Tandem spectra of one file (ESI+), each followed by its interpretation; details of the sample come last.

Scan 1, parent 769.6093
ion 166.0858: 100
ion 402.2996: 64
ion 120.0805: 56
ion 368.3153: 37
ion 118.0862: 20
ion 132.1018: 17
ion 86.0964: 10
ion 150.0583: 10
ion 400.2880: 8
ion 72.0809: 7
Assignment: By mass alone: 120.0805 C8H10N+, 118.0862 C5H12NO2+, 86.0964 C5H12N+, 72.0809 C4H10N+. Often a marker: 120.0805 (phenylalanine immonium); isomers are possible. RT 15.9 min.

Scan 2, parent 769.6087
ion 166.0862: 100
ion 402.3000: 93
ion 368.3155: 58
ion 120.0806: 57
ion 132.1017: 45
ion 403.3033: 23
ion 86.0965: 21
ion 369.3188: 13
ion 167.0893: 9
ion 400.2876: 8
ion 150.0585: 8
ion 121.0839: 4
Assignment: By mass alone: 120.0806 C8H10N+, 86.0965 C5H12N+. Often a marker: 120.0806 (phenylalanine immonium), 86.0965 (leucine or isoleucine immonium); isomers are possible. RT 15.6 min.

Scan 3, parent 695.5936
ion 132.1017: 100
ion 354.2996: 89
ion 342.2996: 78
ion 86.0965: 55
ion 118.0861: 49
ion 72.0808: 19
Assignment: By mass alone: 118.0861 C5H12NO2+, 86.0965 C5H12N+, 72.0808 C4H10N+. Often a marker: 86.0965 (leucine or isoleucine immonium); isomers are possible. Tentative formulas, best first: C41H79N2O6+ (score 0.32, explains 100%). RT 15.2 min.

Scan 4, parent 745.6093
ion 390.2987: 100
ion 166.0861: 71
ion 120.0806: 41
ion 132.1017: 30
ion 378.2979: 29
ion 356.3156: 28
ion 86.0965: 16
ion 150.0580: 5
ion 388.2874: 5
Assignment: By mass alone: 120.0806 C8H10N+, 86.0965 C5H12N+. Often a marker: 120.0806 (phenylalanine immonium), 86.0965 (leucine or isoleucine immonium); isomers are possible. RT 16.0 min.

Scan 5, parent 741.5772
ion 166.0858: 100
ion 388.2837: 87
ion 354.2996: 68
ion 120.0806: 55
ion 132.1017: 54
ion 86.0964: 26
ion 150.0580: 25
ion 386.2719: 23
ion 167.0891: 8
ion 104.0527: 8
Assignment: By mass alone: 120.0806 C8H10N+, 86.0964 C5H12N+. Often a marker: 120.0806 (phenylalanine immonium), 86.0964 (leucine or isoleucine immonium); isomers are possible. RT 15.0 min.

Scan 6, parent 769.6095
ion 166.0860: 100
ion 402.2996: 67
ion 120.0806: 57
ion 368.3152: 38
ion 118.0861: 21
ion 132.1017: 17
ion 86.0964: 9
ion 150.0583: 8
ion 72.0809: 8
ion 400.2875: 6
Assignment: By mass alone: 120.0806 C8H10N+, 118.0861 C5H12NO2+, 86.0964 C5H12N+, 72.0809 C4H10N+. Often a marker: 120.0806 (phenylalanine immonium); isomers are possible. RT 15.9 min.

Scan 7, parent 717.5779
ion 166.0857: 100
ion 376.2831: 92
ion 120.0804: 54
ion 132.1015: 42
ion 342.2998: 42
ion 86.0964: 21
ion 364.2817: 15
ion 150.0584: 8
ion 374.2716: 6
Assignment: By mass alone: 120.0804 C8H10N+, 86.0964 C5H12N+. Often a marker: 120.0804 (phenylalanine immonium), 86.0964 (leucine or isoleucine immonium); isomers are possible. RT 15.3 min.

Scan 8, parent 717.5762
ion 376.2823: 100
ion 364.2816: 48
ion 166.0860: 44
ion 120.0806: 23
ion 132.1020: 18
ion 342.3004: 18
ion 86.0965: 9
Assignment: By mass alone: 120.0806 C8H10N+, 86.0965 C5H12N+. Often a marker: 120.0806 (phenylalanine immonium); isomers are possible. RT 15.2 min.

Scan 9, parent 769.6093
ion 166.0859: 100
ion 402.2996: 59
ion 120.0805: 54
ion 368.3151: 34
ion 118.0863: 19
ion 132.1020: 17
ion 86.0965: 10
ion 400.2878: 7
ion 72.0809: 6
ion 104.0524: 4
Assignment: By mass alone: 120.0805 C8H10N+, 118.0863 C5H12NO2+, 86.0965 C5H12N+, 72.0809 C4H10N+. Often a marker: 120.0805 (phenylalanine immonium); isomers are possible. RT 15.9 min.

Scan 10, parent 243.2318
ion 243.2315: 100 [C15H31O2+ precursor]
ion 103.0753: 28 [C5H11O2+]
ion 89.0594: 27
ion 95.0859: 12 [C7H11+]
ion 117.0907: 12 [C6H13O2+]
ion 81.0701: 9 [C6H9+]
ion 71.0853: 8 [C5H11+]
ion 97.1004: 7 [C7H13+]
ion 173.1531: 5 [C10H21O2+]
ion 131.1068: 5 [C7H15O2+]
Assignment: [M+H]+ of C15H30O2; probably Pentadecanoic acid, CCCCCCCCCCCCCCC(=O)O or a near isomer. RT 16.0 min.
Chance of each structure for C15H30O2 [M+H]+: Pentadecanoic acid, CCCCCCCCCCCCCCC(=O)O 0.39; Methyl tetradecanoate, CCCCCCCCCCCCCC(=O)OC 0.07; none of these 0.54

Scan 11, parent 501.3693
ion 120.0804: 100 [C8H10N+]
ion 86.0965: 25 [C5H12N+]
ion 336.2896: 16 [C21H38NO2+]
ion 384.2878: 10 [C25H38NO2+]
ion 132.1015: 10 [C6H14NO2+]
Assignment: C30H49N2O4+; most likely C30H48N2O4 as [M+H]+. No structure assigned. RT 15.8 min.
Chance of each structure for C30H48N2O4 [M+H]+: CCCCCC=CCCCCCCCC(=O)NC(Cc1ccccc1)C(=O)NC(C(=O)O)C(C)CC (in silico) 0.05; CCCCCC=CCCCCCCCC(=O)NC(C(=O)NC(Cc1ccccc1)C(=O)O)C(C)CC (in silico) 0.04; CCCCCC=CCCCCCCCC(=O)NC(CC(C)C)C(=O)NC(Cc1ccccc1)C(=O)O (in silico) 0.03; none of these 0.88

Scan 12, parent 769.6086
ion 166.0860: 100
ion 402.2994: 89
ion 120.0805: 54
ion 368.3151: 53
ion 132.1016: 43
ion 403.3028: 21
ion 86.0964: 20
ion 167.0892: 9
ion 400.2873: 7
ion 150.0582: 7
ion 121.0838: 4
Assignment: By mass alone: 120.0805 C8H10N+, 86.0964 C5H12N+. Often a marker: 120.0805 (phenylalanine immonium), 86.0964 (leucine or isoleucine immonium); isomers are possible. RT 15.6 min.

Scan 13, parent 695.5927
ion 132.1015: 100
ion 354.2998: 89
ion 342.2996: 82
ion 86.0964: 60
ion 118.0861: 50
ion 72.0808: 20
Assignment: By mass alone: 118.0861 C5H12NO2+, 86.0964 C5H12N+, 72.0808 C4H10N+. Often a marker: 86.0964 (leucine or isoleucine immonium); isomers are possible. Tentative formulas, best first: C41H79N2O6+ (score 0.26, explains 100%). RT 15.2 min.

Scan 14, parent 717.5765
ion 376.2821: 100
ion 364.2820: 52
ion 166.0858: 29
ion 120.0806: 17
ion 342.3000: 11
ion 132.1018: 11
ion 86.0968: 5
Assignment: By mass alone: 120.0806 C8H10N+, 86.0968 C5H12N+. Often a marker: 120.0806 (phenylalanine immonium); isomers are possible. RT 15.2 min.

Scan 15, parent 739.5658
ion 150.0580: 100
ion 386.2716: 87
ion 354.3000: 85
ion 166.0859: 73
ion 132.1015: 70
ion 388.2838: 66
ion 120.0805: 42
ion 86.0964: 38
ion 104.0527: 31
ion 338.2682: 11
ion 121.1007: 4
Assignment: By mass alone: 120.0805 C8H10N+, 86.0964 C5H12N+. Often a marker: 120.0805 (phenylalanine immonium), 86.0964 (leucine or isoleucine immonium); isomers are possible. Tentative formulas, best first: C42H79N2O6S+ (score 0.08, explains 100%). RT 15.0 min.

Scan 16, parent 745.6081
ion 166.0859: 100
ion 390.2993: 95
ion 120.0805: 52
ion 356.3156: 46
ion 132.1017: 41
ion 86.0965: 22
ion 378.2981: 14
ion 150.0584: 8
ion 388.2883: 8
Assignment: By mass alone: 120.0805 C8H10N+, 86.0965 C5H12N+. Often a marker: 120.0805 (phenylalanine immonium), 86.0965 (leucine or isoleucine immonium); isomers are possible. RT 16.0 min.

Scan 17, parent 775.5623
ion 166.0855: 100 [C9H12NO2+]
ion 388.2828: 79 [C24H38NO3+]
ion 120.0803: 51 [C8H10N+]
ion 167.0888: 9
ion 150.0579: 7
ion 386.2709: 6
Assignment: C48H75N2O6+; most likely C24H37NO3 as [2M+H]+. No structure assigned. This ion alone may not settle the call. RT 15.0 min.

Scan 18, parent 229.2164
ion 229.2156: 100 [C14H29O2+ precursor]
ion 103.0751: 33 [C5H11O2+]
ion 89.0593: 27
ion 117.0904: 15 [C6H13O2+]
ion 71.0857: 10 [C5H11+]
ion 95.0855: 9 [C7H11+]
ion 97.1010: 8 [C7H13+]
ion 109.1007: 6 [C8H13+]
ion 135.1167: 5
ion 145.1219: 4 [C8H17O2+]
Assignment: Probably FA 14:0, C14H28O2, as [M+H]+. RT 15.2 min.

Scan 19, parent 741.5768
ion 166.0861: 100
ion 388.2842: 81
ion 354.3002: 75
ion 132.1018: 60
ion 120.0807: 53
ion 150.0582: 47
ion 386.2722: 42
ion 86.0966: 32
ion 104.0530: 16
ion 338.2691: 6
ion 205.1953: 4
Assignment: By mass alone: 120.0807 C8H10N+, 86.0966 C5H12N+. Often a marker: 120.0807 (phenylalanine immonium), 86.0966 (leucine or isoleucine immonium); isomers are possible. RT 15.0 min.

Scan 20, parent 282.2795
ion 282.2787: 100 [C18H36NO+ precursor]
ion 97.1009: 16 [C7H13+]
ion 83.0856: 11 [C6H11+]
ion 95.0859: 11 [C7H11+]
ion 114.0911: 8 [C6H12NO+]
ion 135.1168: 6 [C10H15+]
ion 109.1021: 5 [C8H13+]
Assignment: C18H36NO+; most likely C18H35NO as [M+H]+. No structure assigned. RT 15.8 min.

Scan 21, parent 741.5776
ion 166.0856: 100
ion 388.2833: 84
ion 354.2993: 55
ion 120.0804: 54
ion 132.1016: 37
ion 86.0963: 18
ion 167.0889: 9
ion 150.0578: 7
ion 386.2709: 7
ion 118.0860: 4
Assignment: By mass alone: 120.0804 C8H10N+, 86.0963 C5H12N+. Often a marker: 120.0804 (phenylalanine immonium), 86.0963 (leucine or isoleucine immonium); isomers are possible. RT 15.0 min.

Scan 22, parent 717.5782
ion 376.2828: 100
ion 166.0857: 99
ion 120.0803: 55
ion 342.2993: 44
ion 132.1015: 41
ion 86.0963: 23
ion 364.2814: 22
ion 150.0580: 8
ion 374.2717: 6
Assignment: By mass alone: 120.0803 C8H10N+, 86.0963 C5H12N+. Often a marker: 120.0803 (phenylalanine immonium), 86.0963 (leucine or isoleucine immonium); isomers are possible. Tentative formulas, best first: C43H77N2O6+ (score 0.21, explains 91%). RT 15.3 min.

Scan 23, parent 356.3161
ion 132.1013: 100 [C6H14NO2+]
ion 86.0965: 77 [C5H12N+]
ion 356.3148: 14 [C21H42NO3+ precursor]
ion 116.0704: 11 [C5H10NO2+]
ion 95.0854: 5 [C7H11+]
Assignment: Tentatively 4-methyl-2-(pentadecanoylamino)pentanoic acid, CCCCCCCCCCCCCCC(=O)NC(CC(C)C)C(=O)O or a related isomer (C21H41NO3, [M+H]+). This structure is predicted, not taken from a compound database. RT 15.8 min.
Chance of each structure for C21H41NO3 [M+H]+: 4-methyl-2-(pentadecanoylamino)pentanoic acid, CCCCCCCCCCCCCCC(=O)NC(CC(C)C)C(=O)O (in silico) 0.54; none of these 0.46

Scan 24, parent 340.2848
ion 90.0549: 100 [C3H8NO2+]
ion 340.2843: 22 [C20H38NO3+ precursor]
ion 95.0856: 13 [C7H11+]
ion 251.2368: 11 [C17H31O+]
ion 81.0702: 9 [C6H9+]
ion 121.1012: 8 [C9H13+]
ion 135.1165: 6 [C10H15+]
ion 97.1013: 5 [C7H13+]
ion 109.1010: 5 [C8H13+]
ion 130.0867: 4 [C6H12NO2+]
ion 69.0701: 4 [C5H9+]
Assignment: Probably FA 17:1 amide of alanine, C20H37NO3, as [M+H]+. RT 14.9 min.

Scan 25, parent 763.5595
ion 376.2816: 100
ion 410.2657: 98 [C19H41NO6P+]
ion 408.2533: 17
Assignment: A weak lead: PS O-34:2, C40H76NO9P, [M+NH4]+. RT 15.0 min.

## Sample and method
Source: Pseudoalteromonas
Instrument: impact II
Medium: agar
Extract: Lyophilized
Strain: Cnat-2-18
Project: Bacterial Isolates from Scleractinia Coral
